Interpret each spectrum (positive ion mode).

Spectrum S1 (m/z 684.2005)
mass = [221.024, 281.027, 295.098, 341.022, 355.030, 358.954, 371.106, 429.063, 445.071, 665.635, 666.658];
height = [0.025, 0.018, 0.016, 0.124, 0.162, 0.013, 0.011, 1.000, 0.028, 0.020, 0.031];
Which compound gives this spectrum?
Reads as siloxane background ion. A better scan would help confirm this. Confidence 0.93. Elutes at 1328 s.

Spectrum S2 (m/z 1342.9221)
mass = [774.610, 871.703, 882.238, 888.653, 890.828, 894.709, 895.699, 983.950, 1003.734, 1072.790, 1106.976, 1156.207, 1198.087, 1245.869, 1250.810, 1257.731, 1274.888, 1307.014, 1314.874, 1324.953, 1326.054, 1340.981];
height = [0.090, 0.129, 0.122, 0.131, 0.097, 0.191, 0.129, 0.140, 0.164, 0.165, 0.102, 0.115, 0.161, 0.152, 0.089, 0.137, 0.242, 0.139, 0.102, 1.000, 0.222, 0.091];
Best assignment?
Best ion formula, uncertain: C84H130NO8P2+. Another ion of the same compound would help confirm this. Elutes at 1328 s.

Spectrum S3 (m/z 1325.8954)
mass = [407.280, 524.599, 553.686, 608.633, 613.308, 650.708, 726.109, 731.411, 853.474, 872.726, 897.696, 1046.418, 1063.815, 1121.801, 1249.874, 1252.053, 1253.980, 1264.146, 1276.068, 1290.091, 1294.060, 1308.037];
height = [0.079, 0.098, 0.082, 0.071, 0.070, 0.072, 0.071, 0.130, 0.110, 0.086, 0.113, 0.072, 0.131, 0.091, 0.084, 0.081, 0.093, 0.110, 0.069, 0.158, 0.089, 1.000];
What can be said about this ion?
Best ion formula, uncertain: C84H127O8P2+. Another ion of the same compound would help confirm this. Elutes at 1328 s.

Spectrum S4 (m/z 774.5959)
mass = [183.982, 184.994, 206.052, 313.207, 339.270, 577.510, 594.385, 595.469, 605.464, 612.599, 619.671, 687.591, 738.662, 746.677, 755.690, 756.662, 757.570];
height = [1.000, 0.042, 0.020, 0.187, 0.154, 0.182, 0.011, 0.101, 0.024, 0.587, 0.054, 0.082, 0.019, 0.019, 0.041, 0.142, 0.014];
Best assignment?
Best ion formula, uncertain: C43H85NO8P+. A better scan would help confirm this. Elutes at 1329 s.

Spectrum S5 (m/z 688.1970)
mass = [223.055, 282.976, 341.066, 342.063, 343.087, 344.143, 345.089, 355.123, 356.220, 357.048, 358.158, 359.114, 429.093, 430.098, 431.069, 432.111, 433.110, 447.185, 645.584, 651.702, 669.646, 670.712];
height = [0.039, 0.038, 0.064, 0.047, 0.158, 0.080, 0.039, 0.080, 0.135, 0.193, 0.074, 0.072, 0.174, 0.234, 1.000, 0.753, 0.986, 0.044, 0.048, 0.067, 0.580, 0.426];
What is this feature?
Formula candidates: C34H35NNaO13+ (score 0.09, explains 79%). Elutes at 1332 s.

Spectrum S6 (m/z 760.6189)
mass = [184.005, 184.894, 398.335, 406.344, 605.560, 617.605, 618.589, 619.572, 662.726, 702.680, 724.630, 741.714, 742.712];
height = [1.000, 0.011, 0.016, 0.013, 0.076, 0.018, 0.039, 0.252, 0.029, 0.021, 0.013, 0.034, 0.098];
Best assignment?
Best ion formula, uncertain: C43H87NO7P+. A better scan would help confirm this. Elutes at 1337 s.

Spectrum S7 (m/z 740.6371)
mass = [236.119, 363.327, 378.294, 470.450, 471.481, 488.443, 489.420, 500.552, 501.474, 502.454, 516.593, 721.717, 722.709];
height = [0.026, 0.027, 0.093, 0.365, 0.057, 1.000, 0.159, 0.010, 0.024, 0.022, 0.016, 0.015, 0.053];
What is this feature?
The ion is C44H86NO7+. Class: Glycerolipids. A better scan would help confirm this. Confidence 0.98. Elutes at 1341 s.

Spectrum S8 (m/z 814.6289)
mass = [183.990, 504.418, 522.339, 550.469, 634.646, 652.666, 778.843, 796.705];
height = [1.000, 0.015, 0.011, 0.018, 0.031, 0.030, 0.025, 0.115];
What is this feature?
Best ion formula, uncertain: C46H89NO8P+. Elutes at 1342 s.

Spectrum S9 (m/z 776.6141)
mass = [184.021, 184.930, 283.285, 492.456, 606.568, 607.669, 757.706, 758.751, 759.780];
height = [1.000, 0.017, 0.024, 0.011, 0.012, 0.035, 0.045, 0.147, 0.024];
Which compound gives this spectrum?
Best ion formula, uncertain: C43H87NO8P+. A better scan would help confirm this. Elutes at 1343 s.

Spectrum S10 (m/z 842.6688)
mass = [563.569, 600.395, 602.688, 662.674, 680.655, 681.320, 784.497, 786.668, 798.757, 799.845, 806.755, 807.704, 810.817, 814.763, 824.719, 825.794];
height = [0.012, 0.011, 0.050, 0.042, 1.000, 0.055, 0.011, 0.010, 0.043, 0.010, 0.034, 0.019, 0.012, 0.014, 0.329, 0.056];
assignment = ["", "", "", "", "C43H86NO4+", "", "", "", "", "", "", "", "", "", "", ""]
What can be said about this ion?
Ion C48H92NO10+, likely [M+H]+ of C48H91NO10; structure open. A better scan would help confirm this. Confidence 0.75. Elutes at 1347 s.

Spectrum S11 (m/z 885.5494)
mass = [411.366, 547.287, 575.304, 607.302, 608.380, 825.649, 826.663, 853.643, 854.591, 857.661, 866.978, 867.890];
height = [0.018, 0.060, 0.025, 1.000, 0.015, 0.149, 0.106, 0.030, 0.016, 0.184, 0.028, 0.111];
assignment = ["", "C31H39N4O5+", "", "C39H43O6+", "", "", "", "", "", "", "", ""]
Annotation?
[M+H]+ of C55H72N4O6; a weak lead is Pheophytin-b, C=Cc1c(C)c2cc3nc(c4c5[nH]c(cc6nc(cc1[nH]2)C(C=O)=C6CC)c(C)c5C(=O)C4C(=O)OC)C(CCC(=O)OCC=C(C)CCCC(C)CCCC(C)CCCC(C)C)C3C or something close to it. Class: Tetrapyrroles and derivatives. A better scan would help confirm this. Confidence 0.61. Elutes at 1351 s.
Candidates for C55H72N4O6 [M+H]+, with the chance of each: Pheophytin-b, C=Cc1c(C)c2cc3nc(c4c5[nH]c(cc6nc(cc1[nH]2)C(C=O)=C6CC)c(C)c5C(=O)C4C(=O)OC)C(CCC(=O)OCC=C(C)CCCC(C)CCCC(C)CCCC(C)C)C3C, p=0.61 | other, p=0.39

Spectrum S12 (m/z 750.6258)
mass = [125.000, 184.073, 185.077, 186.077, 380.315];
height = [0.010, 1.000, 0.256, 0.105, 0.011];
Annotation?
Best ion formula, uncertain: C42H87NO7P+. The selected precursor is its M+2 isotope peak. Confidence 0.62. Elutes at 1353 s.

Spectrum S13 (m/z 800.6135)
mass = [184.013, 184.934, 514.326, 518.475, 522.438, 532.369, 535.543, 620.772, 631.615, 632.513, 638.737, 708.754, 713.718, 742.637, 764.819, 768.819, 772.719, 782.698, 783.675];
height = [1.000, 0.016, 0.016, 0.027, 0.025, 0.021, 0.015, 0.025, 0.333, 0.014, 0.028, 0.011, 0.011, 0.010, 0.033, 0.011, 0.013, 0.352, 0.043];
assignment = ["", "", "", "", "", "", "", "", "C39H84O3P+", "", "", "", "", "", "", "", "", "", ""]
Best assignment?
Best ion formula, uncertain: C45H87NO8P+. A better scan would help confirm this. Confidence 0.69. Elutes at 1355 s.

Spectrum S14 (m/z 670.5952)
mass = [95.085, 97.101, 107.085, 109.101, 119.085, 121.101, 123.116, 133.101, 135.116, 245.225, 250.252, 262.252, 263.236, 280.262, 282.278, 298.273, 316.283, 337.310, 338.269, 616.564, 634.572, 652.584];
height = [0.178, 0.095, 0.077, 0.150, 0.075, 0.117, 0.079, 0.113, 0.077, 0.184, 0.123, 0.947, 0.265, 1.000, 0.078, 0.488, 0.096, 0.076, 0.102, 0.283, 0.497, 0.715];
assignment = ["C7H11+", "C7H13+", "C8H11+", "C8H13+", "C9H11+", "C9H13+", "C9H15+", "C10H13+", "C10H15+", "C18H29+", "C17H32N+", "C18H32N+", "C18H31O+", "C18H34NO+", "C18H36NO+", "C18H36NO2+", "C18H38NO3+", "C22H41O2+", "C20H36NO3+", "C40H74NO3+", "C40H76NO4+", "C40H78NO5+"]
What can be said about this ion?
Tentatively the lipid Cer 40:1;O5 (C40H79NO6, [M+H]+). Confidence 0.86. Elutes at 1355 s.

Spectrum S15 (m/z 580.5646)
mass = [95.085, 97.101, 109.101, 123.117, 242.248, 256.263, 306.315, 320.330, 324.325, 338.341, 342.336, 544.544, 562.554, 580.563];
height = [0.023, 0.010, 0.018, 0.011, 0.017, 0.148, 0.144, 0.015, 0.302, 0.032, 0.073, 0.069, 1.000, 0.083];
assignment = ["", "", "", "", "", "C16H34NO+", "C21H40N+", "", "C21H42NO+", "", "C21H44NO2+", "C37H70NO+", "C37H72NO2+", "C37H74NO3+ precursor"]
Annotation?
Tentatively the lipid Cer 37:1;O2 (C37H73NO3, [M+H]+). Confidence 0.54. Elutes at 1356 s.

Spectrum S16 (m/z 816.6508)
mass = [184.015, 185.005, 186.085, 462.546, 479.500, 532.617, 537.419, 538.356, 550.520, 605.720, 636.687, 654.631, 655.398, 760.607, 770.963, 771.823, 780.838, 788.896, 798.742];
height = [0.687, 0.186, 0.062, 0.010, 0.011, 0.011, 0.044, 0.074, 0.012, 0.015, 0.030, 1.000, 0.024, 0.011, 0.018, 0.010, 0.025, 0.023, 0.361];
assignment = ["", "", "", "", "", "", "", "C26H52NO10+", "", "", "", "C45H82O2+•", "", "", "", "", "", "", ""]
What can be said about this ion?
Best ion formula, uncertain: C46H90NO10+. A better scan would help confirm this. Confidence 0.86. Elutes at 1358 s.

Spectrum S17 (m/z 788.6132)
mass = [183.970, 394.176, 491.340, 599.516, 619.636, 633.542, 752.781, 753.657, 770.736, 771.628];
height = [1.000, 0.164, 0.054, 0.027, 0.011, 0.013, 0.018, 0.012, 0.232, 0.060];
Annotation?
Best ion formula, uncertain: C44H87NO8P+. Much of the strong signal is not assigned to this ion. Elutes at 1358 s.

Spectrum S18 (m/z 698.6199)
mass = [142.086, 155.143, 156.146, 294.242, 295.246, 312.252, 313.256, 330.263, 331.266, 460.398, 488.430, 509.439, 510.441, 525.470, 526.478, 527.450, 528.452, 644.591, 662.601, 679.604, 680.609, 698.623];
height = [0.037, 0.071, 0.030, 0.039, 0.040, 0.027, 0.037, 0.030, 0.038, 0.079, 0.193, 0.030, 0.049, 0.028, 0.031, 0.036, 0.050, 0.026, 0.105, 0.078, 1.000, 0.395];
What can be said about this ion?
Reads as inorganic or metal-containing ion. A better scan would help confirm this. Confidence 0.78. Elutes at 1360 s.

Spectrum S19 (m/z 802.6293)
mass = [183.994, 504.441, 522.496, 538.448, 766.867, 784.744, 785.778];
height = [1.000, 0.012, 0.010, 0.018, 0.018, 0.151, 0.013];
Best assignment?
Tentatively the lipid PE 40:1 (C45H88NO8P, [M+H]+). Confidence 0.70. Elutes at 1362 s.

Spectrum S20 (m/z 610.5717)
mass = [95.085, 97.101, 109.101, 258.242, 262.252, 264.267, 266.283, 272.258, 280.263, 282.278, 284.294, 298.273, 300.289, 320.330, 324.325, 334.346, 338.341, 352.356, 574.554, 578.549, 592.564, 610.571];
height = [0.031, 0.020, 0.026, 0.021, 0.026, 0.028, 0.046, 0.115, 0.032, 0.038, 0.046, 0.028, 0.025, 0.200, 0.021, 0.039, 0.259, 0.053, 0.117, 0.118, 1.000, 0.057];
assignment = ["", "", "", "", "", "", "C18H36N+", "C16H34NO2+", "", "", "C18H38NO+", "", "", "C22H42N+", "", "", "C22H44NO+", "C23H46NO+", "C38H72NO2+", "C37H72NO3+", "C38H74NO3+", "C38H76NO4+ precursor"]
Best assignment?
Best ion formula, uncertain: C38H76NO4+. Confidence 0.78. Elutes at 1362 s.

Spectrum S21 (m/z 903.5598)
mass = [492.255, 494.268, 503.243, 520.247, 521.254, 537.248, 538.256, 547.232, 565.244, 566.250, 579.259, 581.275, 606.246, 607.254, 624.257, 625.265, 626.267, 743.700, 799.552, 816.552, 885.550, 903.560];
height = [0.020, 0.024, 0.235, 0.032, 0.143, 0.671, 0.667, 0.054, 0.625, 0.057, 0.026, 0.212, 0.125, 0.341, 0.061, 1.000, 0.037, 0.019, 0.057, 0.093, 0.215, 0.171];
assignment = ["", "", "", "", "", "C32H33N4O4+", "C34H36NO5+", "C33H31N4O4+", "C33H33N4O5+", "C35H36NO6+", "", "C34H37N4O5+", "C37H36NO7+", "C35H35N4O6+", "", "C35H37N4O7+", "", "", "", "", "C55H73N4O6+", "C55H75N4O7+ precursor"]
What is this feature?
[M+H]+ of C55H74N4O7; a weak lead is C=Cc1c(C)c2cc3nc(c4c5nc(cc6[nH]c(cc1[nH]2)c(C)c6CC)C(C)=C5C(=O)OC4(O)C(=O)OC)C(CCC(=O)OCC=C(C)CCCC(C)CCCC(C)CCCC(C)C)C3C or something close to it. Class: Tetrapyrroles and derivatives. Confidence 0.63. Elutes at 1363 s.
Candidates for C55H74N4O7 [M+H]+, with the chance of each: C=Cc1c(C)c2cc3nc(c4c5nc(cc6[nH]c(cc1[nH]2)c(C)c6CC)C(C)=C5C(=O)OC4(O)C(=O)OC)C(CCC(=O)OCC=C(C)CCCC(C)CCCC(C)CCCC(C)C)C3C, p=0.63 | other, p=0.37

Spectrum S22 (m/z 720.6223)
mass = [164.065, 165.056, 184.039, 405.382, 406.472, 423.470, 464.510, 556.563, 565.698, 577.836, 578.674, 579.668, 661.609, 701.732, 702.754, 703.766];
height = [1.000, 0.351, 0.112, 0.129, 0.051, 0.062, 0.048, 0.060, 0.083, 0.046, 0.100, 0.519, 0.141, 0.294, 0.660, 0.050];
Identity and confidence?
Best ion formula, uncertain: C41H87NO6P+. A better scan would help confirm this. Elutes at 1364 s.

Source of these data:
Source given for the study: soil microbial community
Mass spectrometer: LTQ Orbitrap Velos Pro
Study design: Arid grassland soil was dried at 45 C for 7 days to simulate summer drought, then wet to 19% water content. The soil lipidome was profiled over the first 180 min after wet-up, compared with the dry soil at 0 min.
Preparation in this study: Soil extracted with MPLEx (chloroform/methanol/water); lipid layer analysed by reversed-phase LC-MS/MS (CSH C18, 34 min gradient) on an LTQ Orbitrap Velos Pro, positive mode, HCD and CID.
Material: arid grassland soil
Time: 0 min after wet-up
Treatment: dry soil, no rewetting
Method: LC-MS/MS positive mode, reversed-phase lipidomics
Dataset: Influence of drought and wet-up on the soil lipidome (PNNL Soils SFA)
